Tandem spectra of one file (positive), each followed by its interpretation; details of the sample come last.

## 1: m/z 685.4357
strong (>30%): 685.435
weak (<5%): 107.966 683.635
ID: Likely siloxane background ion. A better scan would help confirm this. Elutes at 444 s.

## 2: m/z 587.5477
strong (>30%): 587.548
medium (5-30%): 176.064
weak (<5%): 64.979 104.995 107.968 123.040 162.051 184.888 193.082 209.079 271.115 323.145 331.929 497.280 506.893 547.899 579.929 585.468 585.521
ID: Likely inorganic or metal-containing ion. A better scan would help confirm this. Elutes at 460 s.

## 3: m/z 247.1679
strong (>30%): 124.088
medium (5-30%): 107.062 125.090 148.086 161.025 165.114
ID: Best ion formula, uncertain: C12H19N6+. Elutes at 486 s.
Fragment ions: 124.088 = C6H10N3+ loss of C6H9N3; 165.114 = C8H13N4+ loss of C4H6N2

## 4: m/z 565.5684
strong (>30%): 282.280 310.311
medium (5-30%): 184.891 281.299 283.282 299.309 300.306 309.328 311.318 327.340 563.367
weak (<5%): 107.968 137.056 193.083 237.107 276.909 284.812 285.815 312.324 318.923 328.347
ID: Best ion formula, uncertain: C36H73N2O2+. This spectrum alone may not be enough to confirm it. Elutes at 432 s.
Possible structures for C36H72N2O2 [M+H]+ (probability): N-[2-(hexadecanoylamino)ethyl]octadecanamide, CCCCCCCCCCCCCCCCCC(=O)NCCNC(=O)CCCCCCCCCCCCCCC 0.11; CCCCCCCCCCCCCCCC(=O)NCCN(CC)C(=O)CCCCCCCCCCCCCCC (in silico) 0.05; something else 0.84
Fragment ions: 282.280 = C18H36NO+; 299.309 = C18H39N2O+; 309.328 = C20H41N2+; 310.311 = C20H40NO+; 327.340 = C20H43N2O+

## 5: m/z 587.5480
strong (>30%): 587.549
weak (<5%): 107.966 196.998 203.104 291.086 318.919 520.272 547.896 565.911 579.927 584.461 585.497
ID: Likely inorganic or metal-containing ion. A better scan would help confirm this. Elutes at 464 s.

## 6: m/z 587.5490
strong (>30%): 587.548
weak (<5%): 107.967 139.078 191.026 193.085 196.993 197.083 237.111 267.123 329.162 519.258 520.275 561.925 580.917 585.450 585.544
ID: Likely inorganic or metal-containing ion. A better scan would help confirm this. Elutes at 462 s.

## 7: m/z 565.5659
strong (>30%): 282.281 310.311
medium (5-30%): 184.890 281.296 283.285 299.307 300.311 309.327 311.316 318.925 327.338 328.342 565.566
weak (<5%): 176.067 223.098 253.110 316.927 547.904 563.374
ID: [M+H]+ of C36H72N2O2; probably N-[2-(hexadecanoylamino)ethyl]octadecanamide, CCCCCCCCCCCCCCCCCC(=O)NCCNC(=O)CCCCCCCCCCCCCCC or a near isomer. Likely class: Fatty Acyls. Elutes at 430 s.
Possible structures for C36H72N2O2 [M+H]+ (probability): N-[2-(hexadecanoylamino)ethyl]octadecanamide, CCCCCCCCCCCCCCCCCC(=O)NCCNC(=O)CCCCCCCCCCCCCCC 0.73; something else 0.27
Fragment ions: 281.296 = C18H37N2+; 282.281 = C18H36NO+; 299.307 = C18H39N2O+; 310.311 = C20H40NO+; 327.338 = C20H43N2O+; 565.566 = C36H73N2O2+ (precursor)

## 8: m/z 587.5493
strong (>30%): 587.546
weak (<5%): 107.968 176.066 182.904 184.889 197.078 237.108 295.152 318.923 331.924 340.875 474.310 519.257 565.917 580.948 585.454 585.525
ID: Likely inorganic or metal-containing ion. A better scan would help confirm this. Elutes at 467 s.

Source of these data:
Source: Bifidobacterium longum subsp. infantis
Acquired on: impact HD
Sample metadata: strain: ATCC 15697; time: 48 h; setting: anaerobic; material: bacterial culture; medium: diluted BHI; extract: methanol-water (1:1); treatment: reference chemical compound mix
Study: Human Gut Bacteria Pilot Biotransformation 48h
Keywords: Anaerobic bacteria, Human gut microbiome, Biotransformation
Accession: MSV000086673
